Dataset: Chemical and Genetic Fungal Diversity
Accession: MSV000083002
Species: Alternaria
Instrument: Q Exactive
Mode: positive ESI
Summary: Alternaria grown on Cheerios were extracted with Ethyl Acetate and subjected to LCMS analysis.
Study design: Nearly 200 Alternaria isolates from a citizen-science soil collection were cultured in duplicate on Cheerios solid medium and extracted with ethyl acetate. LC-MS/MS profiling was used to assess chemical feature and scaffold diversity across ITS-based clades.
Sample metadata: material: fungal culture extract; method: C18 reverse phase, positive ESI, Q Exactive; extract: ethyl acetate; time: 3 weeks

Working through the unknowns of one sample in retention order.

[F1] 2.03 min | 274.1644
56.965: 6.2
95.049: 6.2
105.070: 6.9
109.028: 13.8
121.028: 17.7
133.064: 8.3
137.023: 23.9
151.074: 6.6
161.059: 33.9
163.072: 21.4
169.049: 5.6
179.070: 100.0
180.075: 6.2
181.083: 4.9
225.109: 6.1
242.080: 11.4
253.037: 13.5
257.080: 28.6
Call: Ion C13H24NO5+, likely [M+NH4]+ of C13H20O5; structure open. This scan alone may not settle the call.

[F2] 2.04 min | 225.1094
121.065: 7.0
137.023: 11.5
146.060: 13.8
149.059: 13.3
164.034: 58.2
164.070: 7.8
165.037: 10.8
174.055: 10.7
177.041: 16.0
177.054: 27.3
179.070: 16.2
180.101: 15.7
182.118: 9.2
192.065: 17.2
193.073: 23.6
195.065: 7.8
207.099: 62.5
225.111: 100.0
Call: Mass differences fit H2O to 207.099. Tentative composition C10H18NaO4+. This scan alone may not settle the call.

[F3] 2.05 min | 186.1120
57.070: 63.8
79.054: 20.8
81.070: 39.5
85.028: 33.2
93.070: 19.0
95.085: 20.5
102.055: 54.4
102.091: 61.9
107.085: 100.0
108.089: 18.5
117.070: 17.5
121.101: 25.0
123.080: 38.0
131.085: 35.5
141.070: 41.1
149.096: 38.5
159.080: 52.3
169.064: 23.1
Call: Mass differences fit C5H7NO3 to 57.070. Ion C9H16NO3+, likely [M+H]+ of C9H15NO3; structure open.

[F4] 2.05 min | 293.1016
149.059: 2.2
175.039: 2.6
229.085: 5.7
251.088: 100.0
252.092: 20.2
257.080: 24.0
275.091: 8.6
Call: Mass differences fit 2 H2O to 257.080. Main product ions: 275.091 C15H15O5+, 257.080 C15H13O4+, 229.085 C14H13O3+. Composition C15H17O6+; not identified further. Much of the strong signal is not assigned to this ion.

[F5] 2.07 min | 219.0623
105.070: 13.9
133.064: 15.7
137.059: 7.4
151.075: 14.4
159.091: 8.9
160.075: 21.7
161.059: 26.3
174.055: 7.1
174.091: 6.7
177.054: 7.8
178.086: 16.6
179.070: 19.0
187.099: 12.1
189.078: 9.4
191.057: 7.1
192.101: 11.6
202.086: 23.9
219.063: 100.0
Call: Tentative composition C10H12NaO4+. This scan alone may not settle the call.

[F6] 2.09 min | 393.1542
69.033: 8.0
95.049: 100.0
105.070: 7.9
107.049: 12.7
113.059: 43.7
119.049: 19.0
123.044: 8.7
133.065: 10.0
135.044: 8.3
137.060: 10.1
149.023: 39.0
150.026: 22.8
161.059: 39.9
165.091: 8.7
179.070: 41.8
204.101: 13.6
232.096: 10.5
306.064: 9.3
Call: Tentative composition C20H25O8+.

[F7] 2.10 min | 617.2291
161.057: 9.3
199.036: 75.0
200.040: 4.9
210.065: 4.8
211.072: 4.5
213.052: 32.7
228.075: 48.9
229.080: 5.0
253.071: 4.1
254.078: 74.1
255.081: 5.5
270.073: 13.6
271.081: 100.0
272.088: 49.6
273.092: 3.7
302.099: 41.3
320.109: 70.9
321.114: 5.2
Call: Fragments: 271.081 C12H15O7+, 254.078 C13H13NNaO3+, 199.036 C10H8NaO3+. Tentative composition C28H38N2NaO12+.

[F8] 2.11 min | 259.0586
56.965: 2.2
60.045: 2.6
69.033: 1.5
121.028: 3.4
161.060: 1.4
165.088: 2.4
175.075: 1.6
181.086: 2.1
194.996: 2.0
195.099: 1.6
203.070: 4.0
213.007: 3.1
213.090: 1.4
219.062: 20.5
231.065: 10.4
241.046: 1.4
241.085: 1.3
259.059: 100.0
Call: Mass differences fit CO to 231.065. Tentative composition C14H11O5+. This scan alone may not settle the call.

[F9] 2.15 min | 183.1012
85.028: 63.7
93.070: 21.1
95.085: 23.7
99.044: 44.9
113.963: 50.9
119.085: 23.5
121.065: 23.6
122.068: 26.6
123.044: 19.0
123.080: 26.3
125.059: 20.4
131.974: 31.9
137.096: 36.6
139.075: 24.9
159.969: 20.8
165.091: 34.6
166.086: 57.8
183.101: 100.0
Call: Mass differences fit H2O to 165.091, CH2O2 to 137.096, C2H4O2 to 123.080, CH2O2 + H2O to 119.085. Fragment formulas: 165.091 C10H13O2+, 137.096 C9H13O+, 99.044 C5H7O2+, 85.028 C4H5O2+. Ion C10H15O3+, likely [M+H]+ of C10H14O3; structure open.

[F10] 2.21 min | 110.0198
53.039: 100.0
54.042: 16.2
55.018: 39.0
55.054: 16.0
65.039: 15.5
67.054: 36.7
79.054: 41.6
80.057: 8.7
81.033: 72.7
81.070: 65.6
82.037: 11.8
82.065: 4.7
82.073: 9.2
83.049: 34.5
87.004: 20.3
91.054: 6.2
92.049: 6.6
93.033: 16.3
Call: By mass alone: 65.039 C5H5+, 55.018 C3H3O+.

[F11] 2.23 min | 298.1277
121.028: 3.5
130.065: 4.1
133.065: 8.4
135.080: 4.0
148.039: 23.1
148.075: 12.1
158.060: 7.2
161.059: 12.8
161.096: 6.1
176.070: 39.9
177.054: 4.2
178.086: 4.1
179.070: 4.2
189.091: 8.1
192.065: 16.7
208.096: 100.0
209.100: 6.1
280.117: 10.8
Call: Mass differences fit H2O to 280.117. Peaks explained: 208.096 C11H14NO3+, 192.065 C10H10NO3+, 176.070 C10H10NO2+, 161.059 C10H9O2+, 148.075 C9H10NO+, 148.039 C8H6NO2+. Tentatively Triticone E, CCC=C1C=CC(=O)C(O)C12C(=O)N(OC)C(C)(O)C2O (C14H19NO6, [M+H]+).
Structure candidates for C14H19NO6 [M+H]+, most likely first: Triticone E, CCC=C1C=CC(=O)C(O)C12C(=O)N(OC)C(C)(O)C2O: 0.53 | not listed: 0.47

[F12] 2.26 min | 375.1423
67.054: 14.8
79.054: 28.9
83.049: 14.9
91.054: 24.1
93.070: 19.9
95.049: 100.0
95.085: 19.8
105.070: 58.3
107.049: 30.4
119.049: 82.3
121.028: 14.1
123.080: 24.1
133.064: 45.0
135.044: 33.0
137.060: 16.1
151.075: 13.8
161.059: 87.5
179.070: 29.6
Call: Assigned ions: 161.059 C10H9O2+, 95.049 C6H7O+. Tentative composition C20H23O7+.

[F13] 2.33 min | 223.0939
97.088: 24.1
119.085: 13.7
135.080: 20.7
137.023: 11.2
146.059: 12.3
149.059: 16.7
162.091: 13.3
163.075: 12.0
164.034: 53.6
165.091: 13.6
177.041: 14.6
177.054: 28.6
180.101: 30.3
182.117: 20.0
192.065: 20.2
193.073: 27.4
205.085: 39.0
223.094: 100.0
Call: Tentative composition C10H16NaO4+. This scan alone may not settle the call.

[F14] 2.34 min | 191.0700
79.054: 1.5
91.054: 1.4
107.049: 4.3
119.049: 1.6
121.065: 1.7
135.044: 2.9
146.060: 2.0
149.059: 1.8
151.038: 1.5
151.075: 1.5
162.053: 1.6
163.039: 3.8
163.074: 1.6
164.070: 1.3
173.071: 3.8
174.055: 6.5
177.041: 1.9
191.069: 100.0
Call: Mass differences fit CO to 163.074, C2H4 to 163.039, C2H2O to 149.059. By mass alone: 121.065 C8H9O+, 107.049 C7H7O+, 79.054 C6H7+.

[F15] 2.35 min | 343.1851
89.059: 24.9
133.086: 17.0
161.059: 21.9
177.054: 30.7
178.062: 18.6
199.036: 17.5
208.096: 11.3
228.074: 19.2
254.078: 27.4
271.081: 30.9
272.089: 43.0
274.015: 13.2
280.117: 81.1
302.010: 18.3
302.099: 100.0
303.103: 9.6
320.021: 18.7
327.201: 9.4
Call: Probably not a sample metabolite as such: calcium adduct ion, CaC10H31N4O6+.
